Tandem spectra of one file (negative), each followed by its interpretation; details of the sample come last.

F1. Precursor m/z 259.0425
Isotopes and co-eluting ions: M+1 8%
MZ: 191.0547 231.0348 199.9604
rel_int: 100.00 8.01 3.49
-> Likely Quinic acid, O=C(O)C1(O)CC(O)C(O)C(O)C1 (C7H12O6, [M-H+HCOONa]-). This ion alone may not settle the call. Observed at 10.3 min. Energy setting: 30.
Peak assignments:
191.0547 C7H11O6- quinate

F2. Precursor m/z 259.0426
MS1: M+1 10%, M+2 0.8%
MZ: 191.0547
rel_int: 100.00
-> Likely Quinic acid, O=C(O)C1(O)CC(O)C(O)C(O)C1 (C7H12O6, [M-H+HCOONa]-). This ion alone may not settle the call. Observed at 10.7 min. Energy setting: 30.
Peak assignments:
191.0547 C7H11O6- quinate

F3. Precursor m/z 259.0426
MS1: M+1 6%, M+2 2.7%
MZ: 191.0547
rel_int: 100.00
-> Likely Quinic acid, O=C(O)C1(O)CC(O)C(O)C(O)C1 (C7H12O6, [M-H+HCOONa]-). This ion alone may not settle the call. Observed at 10.8 min. Energy setting: 30.
Peak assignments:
191.0547 C7H11O6- quinate

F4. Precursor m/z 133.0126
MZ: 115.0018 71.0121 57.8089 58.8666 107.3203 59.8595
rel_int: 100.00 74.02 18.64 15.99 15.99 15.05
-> Composition C4H5O5-; not identified further. The spectrum may be mixed. Observed at 11.1 min. Energy setting: 30.
Peak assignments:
71.0121 C3H3O2- (loss of CH2O3)
115.0018 C4H3O4- (loss of H2O)

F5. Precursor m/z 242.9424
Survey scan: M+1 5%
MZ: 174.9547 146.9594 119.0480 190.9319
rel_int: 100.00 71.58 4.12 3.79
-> Likely inorganic or metal-containing ion. Observed at 10.5 min. Energy setting: 30.

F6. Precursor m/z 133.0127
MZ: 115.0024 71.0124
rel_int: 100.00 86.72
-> Composition C4H5O5-; not identified further. The spectrum may be mixed. Observed at 10.6 min. Energy setting: 30.
Peak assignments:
71.0124 C3H3O2- (loss of CH2O3)
115.0024 C4H3O4- (loss of H2O)

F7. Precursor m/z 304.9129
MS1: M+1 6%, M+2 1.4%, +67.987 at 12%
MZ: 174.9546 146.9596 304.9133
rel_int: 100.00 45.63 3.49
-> Likely inorganic or metal-containing ion. This scan alone may not settle the call. Observed at 10.5 min. Energy setting: 30.

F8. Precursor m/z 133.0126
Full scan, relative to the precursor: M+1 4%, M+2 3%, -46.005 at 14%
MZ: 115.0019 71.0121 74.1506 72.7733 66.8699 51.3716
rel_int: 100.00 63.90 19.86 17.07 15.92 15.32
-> Composition C4H5O5-; not identified further. Observed at 10.5 min. Energy setting: 30.
Peak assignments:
71.0121 C3H3O2- (loss of CH2O3)
115.0019 C4H3O4- (loss of H2O)

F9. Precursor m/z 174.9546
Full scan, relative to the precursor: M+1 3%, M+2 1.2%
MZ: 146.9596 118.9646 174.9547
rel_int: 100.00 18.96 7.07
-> Probably not a sample metabolite as such: calcium adduct ion, CaC3H3O6-. This scan alone may not settle the call. Observed at 10.5 min. Energy setting: 30.

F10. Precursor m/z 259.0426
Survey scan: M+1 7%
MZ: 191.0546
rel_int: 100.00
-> Likely Quinic acid, O=C(O)C1(O)CC(O)C(O)C(O)C1 (C7H12O6, [M-H+HCOONa]-). Likely class: Organooxygen compounds. This ion alone may not settle the call. Observed at 10.8 min. Energy setting: 30.
Peak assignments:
191.0546 C7H11O6- quinate

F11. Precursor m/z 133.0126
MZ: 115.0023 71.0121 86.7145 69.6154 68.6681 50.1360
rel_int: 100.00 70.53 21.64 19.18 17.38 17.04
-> Composition C4H5O5-; not identified further. The spectrum may be mixed. Observed at 11.2 min. Energy setting: 30.
Peak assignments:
71.0121 C3H3O2- (loss of CH2O3)
115.0023 C4H3O4- (loss of H2O)

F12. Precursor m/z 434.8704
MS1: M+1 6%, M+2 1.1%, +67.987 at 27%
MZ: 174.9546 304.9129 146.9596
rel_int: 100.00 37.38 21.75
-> Likely inorganic or metal-containing ion. Observed at 10.5 min. Energy setting: 30.

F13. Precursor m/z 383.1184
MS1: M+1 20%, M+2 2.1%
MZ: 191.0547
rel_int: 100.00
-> Tentative composition C14H23O12-. This scan alone may not settle the call. Observed at 10.4 min. Energy setting: 30.
Peak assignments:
191.0547 C7H11O6- (loss of C7H12O6)

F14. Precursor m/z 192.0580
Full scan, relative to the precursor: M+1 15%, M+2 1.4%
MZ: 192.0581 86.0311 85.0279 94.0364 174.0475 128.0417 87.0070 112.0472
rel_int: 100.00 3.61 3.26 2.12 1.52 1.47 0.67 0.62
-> Composition C7H11O6-; not identified further. The selected precursor is its M+1 isotope peak. Observed at 10.3 min. Energy setting: 30.

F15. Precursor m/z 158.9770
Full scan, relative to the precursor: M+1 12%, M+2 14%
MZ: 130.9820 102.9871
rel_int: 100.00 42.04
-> Probably not a sample metabolite as such: magnesium adduct ion, MgC3H3O6-. Observed at 10.5 min. Energy setting: 30.

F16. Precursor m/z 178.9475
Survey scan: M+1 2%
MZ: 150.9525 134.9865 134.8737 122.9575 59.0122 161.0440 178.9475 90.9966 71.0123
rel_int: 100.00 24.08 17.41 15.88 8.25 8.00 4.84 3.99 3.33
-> Likely inorganic or metal-containing ion. This scan alone may not settle the call. Observed at 10.4 min. Energy setting: 30.

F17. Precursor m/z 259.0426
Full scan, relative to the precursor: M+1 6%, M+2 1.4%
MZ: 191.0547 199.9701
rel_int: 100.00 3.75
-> Likely Quinic acid, O=C(O)C1(O)CC(O)C(O)C(O)C1 (C7H12O6, [M-H+HCOONa]-). Likely class: Organooxygen compounds. This ion alone may not settle the call. Observed at 10.5 min. Energy setting: 30.
Peak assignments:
191.0547 C7H11O6- quinate

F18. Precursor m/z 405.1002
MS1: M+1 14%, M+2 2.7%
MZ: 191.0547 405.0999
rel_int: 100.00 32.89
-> Tentative composition C14H22NaO12-. This ion alone may not settle the call. Observed at 10.4 min. Energy setting: 30.
Peak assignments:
191.0547 C7H11O6-
405.0999 precursor

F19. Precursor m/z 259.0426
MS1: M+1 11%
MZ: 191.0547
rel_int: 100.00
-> Likely Quinic acid, O=C(O)C1(O)CC(O)C(O)C(O)C1 (C7H12O6, [M-H+HCOONa]-). This ion alone may not settle the call. Observed at 10.4 min. Energy setting: 30.
Peak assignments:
191.0547 C7H11O6- quinate

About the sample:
Instrument: Thermo Q Exactive Plus Orbitrap
Run type: pooled QC
Method: HILIC, negative mode
Sample metadata: material: Jejunum
Data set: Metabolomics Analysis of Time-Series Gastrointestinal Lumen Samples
